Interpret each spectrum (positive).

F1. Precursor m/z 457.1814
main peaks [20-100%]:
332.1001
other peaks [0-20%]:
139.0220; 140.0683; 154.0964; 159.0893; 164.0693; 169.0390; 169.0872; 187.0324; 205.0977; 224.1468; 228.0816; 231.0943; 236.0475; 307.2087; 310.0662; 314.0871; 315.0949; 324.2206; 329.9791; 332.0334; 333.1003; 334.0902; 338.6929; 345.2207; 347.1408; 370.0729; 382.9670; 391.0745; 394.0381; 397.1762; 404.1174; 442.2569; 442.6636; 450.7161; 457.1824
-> No confident match or formula. Observed at 3.0 min.

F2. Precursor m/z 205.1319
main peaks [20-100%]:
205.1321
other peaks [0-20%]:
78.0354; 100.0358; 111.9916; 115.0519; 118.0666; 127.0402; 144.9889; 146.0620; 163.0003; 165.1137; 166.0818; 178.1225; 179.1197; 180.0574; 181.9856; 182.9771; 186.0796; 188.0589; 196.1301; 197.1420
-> Ion formula C10H18N2NaO+; adduct and structure open. A better scan would help confirm this. Observed at 3.0 min.

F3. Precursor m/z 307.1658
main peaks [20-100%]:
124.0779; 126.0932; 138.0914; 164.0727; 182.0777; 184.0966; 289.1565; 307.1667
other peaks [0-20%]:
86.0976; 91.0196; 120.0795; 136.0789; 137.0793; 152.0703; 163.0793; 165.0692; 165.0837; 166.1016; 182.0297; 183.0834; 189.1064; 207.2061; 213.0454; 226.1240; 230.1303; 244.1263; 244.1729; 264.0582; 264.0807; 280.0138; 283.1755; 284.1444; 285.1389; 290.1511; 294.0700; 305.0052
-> Ion formula C16H23N2O4+; adduct and structure open. A better scan would help confirm this. Some main peaks are unassigned, so the spectrum may be mixed. Observed at 2.8 min.

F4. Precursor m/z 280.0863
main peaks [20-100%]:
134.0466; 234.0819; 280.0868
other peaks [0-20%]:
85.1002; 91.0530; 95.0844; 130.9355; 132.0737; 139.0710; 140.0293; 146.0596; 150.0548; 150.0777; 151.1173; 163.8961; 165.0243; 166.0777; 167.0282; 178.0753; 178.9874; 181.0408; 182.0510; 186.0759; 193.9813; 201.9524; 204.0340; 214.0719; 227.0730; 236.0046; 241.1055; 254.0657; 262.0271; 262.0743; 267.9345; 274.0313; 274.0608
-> Ion formula probably C11H14N5O2S+. Observed at 2.9 min.
Peak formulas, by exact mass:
  91.0530 C7H7+ (loss of C4H7N5O2S)
  95.0844 C7H11+ (loss of C4H3N5O2S)
  134.0466 C5H4N5+ (loss of C6H10O2S)
  146.0596 C9H8NO+ (loss of C2H6N4OS)
  150.0548 C8H8NO2+ (loss of C3H6N4S)
  150.0777 C6H8N5+ (loss of C5H6O2S)
  165.0243 C6H5N4S+ (loss of C5H9NO2)
  167.0282 C7H7N2OS+ (loss of C4H7N3O)
  182.0510 C6H8N5S+ (loss of C5H6O2)
  204.0340 C8H6N5S+ (loss of C3H8O2)
  214.0719 C10H8N5O+ (loss of CH6OS)
  234.0819 C10H12N5S+ (loss of CH2O2)
  262.0743 C11H12N5OS+ (loss of H2O)
  280.0868 C11H14N5O2S+ precursor
Possible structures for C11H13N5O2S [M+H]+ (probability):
  CSc1nc(NCC=C(C)C(=O)O)c2[nH]cnc2n1 (in silico): 0.11
  none of these: 0.89

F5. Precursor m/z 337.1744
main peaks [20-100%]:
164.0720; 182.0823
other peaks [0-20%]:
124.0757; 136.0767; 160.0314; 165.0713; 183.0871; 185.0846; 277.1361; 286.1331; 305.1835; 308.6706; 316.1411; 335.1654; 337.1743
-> C17H25N2O5+; most likely C17H24N2O5 as [M+H]+. No structure assigned. A better scan would help confirm this. Observed at 2.9 min.
Peak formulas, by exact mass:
  136.0767 C8H10NO+
  164.0720 C9H10NO2+ (loss of C8H15NO3)
  165.0713 C13H9+ (loss of C4H16N2O5)
  182.0823 C9H12NO3+ (loss of C8H13NO2)
  337.1743 C17H25N2O5+ precursor

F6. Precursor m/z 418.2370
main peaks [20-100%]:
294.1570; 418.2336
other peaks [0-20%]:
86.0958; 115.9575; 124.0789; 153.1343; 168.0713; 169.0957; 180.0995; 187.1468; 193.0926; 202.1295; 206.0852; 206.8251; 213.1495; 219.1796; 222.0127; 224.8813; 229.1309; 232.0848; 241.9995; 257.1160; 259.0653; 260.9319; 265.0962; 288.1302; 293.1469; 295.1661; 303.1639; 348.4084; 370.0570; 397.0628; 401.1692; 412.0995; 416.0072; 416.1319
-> C23H28N7O+; most likely C23H27N7O as [M+H]+. No structure assigned. A better scan would help confirm this. Observed at 3.0 min.
Peak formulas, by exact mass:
  86.0958 C5H12N+
  257.1160 C12H13N6O+ (loss of C11H15N)
  295.1661 C16H19N6+ (loss of C7H9NO)
  303.1639 C19H19N4+ (loss of C4H9N3O)
  418.2336 C23H28N7O+ precursor
Possible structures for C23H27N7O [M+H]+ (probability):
  O=C1NCC2(CCCC2)n2c1cc1cnc(Nc3ccc(N4CCCCC4)cn3)nc12: 0.13
  [C-]#[N+]c1c(C2CCNCC2)cc(Nc2cc(C)[nH]n2)nc1NCCOc1ccccc1: 0.05
  none of these: 0.82

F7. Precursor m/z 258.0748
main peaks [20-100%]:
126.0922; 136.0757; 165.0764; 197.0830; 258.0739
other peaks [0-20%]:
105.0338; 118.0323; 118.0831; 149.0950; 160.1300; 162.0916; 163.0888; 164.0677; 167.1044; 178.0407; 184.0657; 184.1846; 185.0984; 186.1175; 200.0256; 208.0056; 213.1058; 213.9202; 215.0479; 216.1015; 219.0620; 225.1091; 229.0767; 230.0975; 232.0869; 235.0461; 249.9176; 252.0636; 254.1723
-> Ion formula probably C12H13NNaO4+. This ion alone may not settle the call. Observed at 2.9 min.
Peak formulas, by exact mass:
  105.0338 C7H5O+ (loss of C5H8NNaO3)
  136.0757 C8H10NO+ (loss of C4H3NaO3)
  162.0916 C10H12NO+ (loss of C2HNaO3)
  219.0620 C10H12NaO4+ (loss of C2HN)
  258.0739 C12H13NNaO4+ precursor

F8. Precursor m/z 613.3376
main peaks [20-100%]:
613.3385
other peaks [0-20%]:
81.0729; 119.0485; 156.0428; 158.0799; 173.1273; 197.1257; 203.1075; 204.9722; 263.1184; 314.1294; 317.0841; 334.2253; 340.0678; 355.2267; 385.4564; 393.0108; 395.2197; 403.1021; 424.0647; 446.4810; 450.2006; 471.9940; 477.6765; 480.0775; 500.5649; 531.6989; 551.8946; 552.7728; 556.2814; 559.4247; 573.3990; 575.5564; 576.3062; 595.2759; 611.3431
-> Ion formula probably C26H54NaO14+. This ion alone may not settle the call. Observed at 2.8 min.

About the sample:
Organism or sample type: Homo sapiens
Instrument: impact
Preparation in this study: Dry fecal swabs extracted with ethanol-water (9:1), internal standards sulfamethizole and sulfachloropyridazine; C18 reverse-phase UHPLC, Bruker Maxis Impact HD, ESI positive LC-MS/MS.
Clinical group: healthy
Method: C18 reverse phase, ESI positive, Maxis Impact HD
Time: day 6
Extract: ethanol-water (9:1)
Material: feces
Study: Malawi Legume Study
Tags: Stool, metabolomics
MassIVE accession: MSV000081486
